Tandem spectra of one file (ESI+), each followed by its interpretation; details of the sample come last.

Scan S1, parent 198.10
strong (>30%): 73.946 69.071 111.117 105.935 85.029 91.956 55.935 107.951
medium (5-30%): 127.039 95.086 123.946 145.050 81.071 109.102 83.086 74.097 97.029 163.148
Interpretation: Small ions: 127.039 C6H7O3+, 95.086 C7H11+, 81.071 C6H9+, 74.097 C4H12N+, 69.071 C5H9+. Eluted at 7.5 min.

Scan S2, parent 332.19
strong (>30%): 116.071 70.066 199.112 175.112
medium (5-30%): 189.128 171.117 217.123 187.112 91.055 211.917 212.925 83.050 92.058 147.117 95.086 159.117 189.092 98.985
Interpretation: Small ions: 171.117 C13H15+, 159.117 C12H15+, 147.117 C11H15+, 116.071 C5H10NO2+, 95.086 C7H11+, 91.055 C7H7+, 83.050 C5H7O+, 70.066 C4H8N+. Eluted at 7.5 min.

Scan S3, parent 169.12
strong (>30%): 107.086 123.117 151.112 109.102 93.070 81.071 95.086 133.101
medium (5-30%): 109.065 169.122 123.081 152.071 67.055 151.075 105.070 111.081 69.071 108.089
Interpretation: Small ions: 123.081 C8H11O+, 111.081 C7H11O+, 109.065 C7H9O+, 95.086 C7H11+, 93.070 C7H9+. Eluted at 7.6 min.

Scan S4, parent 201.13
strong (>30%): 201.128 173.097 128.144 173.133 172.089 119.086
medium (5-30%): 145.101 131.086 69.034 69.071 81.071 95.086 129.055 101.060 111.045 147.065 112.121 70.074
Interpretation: Small ions: 128.144 C8H18N+, 95.086 C7H11+, 81.071 C6H9+, 69.071 C5H9+, 69.034 C4H5O+. Eluted at 7.6 min.

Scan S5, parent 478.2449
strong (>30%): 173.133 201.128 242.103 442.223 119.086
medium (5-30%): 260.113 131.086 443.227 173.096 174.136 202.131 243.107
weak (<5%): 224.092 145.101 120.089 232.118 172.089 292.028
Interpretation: Small ions: 173.133 C13H17+, 131.086 C10H11+, 119.086 C9H11+. Eluted at 7.6 min.

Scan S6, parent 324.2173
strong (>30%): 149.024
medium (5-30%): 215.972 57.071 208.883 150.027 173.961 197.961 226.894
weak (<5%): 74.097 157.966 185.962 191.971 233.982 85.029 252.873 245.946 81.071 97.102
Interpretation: Small ions: 57.071 C4H9+. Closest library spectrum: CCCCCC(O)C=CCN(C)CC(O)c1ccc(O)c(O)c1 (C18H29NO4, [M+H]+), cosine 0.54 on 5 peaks; too weak to name it. Eluted at 7.7 min.

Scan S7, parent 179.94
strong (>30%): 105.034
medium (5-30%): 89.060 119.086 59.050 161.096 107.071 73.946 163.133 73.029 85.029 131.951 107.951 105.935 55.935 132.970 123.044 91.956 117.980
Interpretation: Not annotated. Eluted at 7.7 min.

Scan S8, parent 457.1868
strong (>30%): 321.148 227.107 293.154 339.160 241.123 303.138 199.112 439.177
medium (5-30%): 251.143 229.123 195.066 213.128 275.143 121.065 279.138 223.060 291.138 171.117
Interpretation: Reads as calcium adduct ion (CaC16H35NO11+). Confidence 0.63. Eluted at 7.7 min.

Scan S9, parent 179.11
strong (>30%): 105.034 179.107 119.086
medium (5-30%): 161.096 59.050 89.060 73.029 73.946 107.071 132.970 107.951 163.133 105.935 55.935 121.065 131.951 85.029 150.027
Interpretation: Small ions: 89.060 C4H9O2+, 59.050 C3H7O+. Eluted at 7.7 min.

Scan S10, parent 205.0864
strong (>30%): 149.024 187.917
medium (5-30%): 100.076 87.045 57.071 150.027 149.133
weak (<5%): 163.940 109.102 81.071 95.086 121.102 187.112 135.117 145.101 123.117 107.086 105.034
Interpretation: Small ions: 100.076 C5H10NO+, 87.045 C4H7O2+, 57.071 C4H9+. Eluted at 7.8 min.

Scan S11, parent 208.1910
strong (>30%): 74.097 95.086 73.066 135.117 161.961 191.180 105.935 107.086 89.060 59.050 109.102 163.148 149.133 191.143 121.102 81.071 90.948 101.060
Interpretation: Small ions: 74.097 C4H12N+. Eluted at 7.8 min.

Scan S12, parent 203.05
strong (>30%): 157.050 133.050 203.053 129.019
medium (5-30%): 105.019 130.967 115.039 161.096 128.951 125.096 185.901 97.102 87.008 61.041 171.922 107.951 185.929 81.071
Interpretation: Small ions: 115.039 C5H7O3+, 87.008 C3H3O3+, 81.071 C6H9+. Eluted at 7.8 min.

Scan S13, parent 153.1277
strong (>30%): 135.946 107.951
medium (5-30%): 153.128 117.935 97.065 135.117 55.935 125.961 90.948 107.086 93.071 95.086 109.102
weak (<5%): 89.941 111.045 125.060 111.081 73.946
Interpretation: Small ions: 109.102 C8H13+, 107.086 C8H11+, 97.065 C6H9O+, 95.086 C7H11+, 93.071 C7H9+. Eluted at 7.8 min.

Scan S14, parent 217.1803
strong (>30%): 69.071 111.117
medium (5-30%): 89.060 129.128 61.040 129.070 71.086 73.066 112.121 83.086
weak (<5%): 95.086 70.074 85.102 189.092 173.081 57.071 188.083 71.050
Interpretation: Small ions: 111.117 C8H15+, 89.060 C4H9O2+, 83.086 C6H11+, 73.066 C4H9O+, 71.086 C5H11+, 69.071 C5H9+. Eluted at 7.8 min.

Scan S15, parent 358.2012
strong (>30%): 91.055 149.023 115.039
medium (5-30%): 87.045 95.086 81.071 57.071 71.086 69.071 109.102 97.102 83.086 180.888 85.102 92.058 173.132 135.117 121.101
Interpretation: Small ions: 115.039 C5H7O3+, 95.086 C7H11+, 91.055 C7H7+, 87.045 C4H7O2+, 81.071 C6H9+, 71.086 C5H11+, 69.071 C5H9+, 57.071 C4H9+. Eluted at 8.1 min.

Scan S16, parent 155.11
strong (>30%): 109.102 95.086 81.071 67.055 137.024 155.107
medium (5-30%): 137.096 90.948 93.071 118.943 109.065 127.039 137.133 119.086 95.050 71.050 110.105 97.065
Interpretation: Unknown. Eluted at 8.1 min.

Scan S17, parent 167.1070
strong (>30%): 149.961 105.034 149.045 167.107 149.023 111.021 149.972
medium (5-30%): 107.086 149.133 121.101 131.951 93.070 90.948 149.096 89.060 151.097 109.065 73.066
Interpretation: Small ions: 121.101 C9H13+, 109.065 C7H9O+, 107.086 C8H11+, 93.070 C7H9+, 89.060 C4H9O2+, 73.066 C4H9O+. Eluted at 8.2 min.

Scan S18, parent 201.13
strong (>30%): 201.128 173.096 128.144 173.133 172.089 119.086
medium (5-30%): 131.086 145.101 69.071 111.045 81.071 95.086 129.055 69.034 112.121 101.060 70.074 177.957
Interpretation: Small ions: 128.144 C8H18N+, 95.086 C7H11+, 81.071 C6H9+, 69.071 C5H9+, 69.034 C4H5O+. Eluted at 8.3 min.

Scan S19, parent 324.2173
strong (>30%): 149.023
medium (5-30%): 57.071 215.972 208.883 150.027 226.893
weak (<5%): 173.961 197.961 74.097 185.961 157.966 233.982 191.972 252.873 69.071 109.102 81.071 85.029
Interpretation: Small ions: 57.071 C4H9+. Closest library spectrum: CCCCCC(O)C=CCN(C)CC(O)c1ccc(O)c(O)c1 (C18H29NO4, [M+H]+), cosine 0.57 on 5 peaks; too weak to name it. Eluted at 8.3 min.

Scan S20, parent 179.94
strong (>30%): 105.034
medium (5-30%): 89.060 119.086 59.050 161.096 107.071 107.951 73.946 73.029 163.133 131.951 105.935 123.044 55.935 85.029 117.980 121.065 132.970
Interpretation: No annotation. Eluted at 8.4 min.

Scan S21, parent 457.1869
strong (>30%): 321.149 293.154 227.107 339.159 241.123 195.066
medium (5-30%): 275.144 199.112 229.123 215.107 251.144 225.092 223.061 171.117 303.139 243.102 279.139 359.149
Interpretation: Reads as calcium adduct ion (CaC16H35NO11+). Confidence 0.63. Eluted at 8.4 min.

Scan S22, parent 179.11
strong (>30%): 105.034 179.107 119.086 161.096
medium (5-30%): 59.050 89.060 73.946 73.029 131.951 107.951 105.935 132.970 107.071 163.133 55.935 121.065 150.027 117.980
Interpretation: Small ions: 89.060 C4H9O2+, 59.050 C3H7O+. Eluted at 8.4 min.

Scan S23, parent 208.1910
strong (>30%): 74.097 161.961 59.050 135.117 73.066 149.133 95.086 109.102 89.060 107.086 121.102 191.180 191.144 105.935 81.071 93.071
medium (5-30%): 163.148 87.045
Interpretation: Small ions: 74.097 C4H12N+. Eluted at 8.5 min.

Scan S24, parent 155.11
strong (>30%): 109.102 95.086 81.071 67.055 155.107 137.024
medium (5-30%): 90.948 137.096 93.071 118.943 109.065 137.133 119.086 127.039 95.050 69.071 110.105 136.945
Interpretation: Unassigned. Eluted at 8.5 min.

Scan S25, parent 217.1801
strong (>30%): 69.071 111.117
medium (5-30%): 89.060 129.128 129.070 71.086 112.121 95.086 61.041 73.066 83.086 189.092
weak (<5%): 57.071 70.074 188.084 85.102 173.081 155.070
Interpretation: Small ions: 129.128 C8H17O+, 111.117 C8H15+, 89.060 C4H9O2+, 83.086 C6H11+, 73.066 C4H9O+, 71.086 C5H11+, 69.071 C5H9+. Eluted at 8.5 min.

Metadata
Organism or sample type: Aspergillus aculeatus
Acquired on: Q Exactive
Project: FAC-MS A terreus
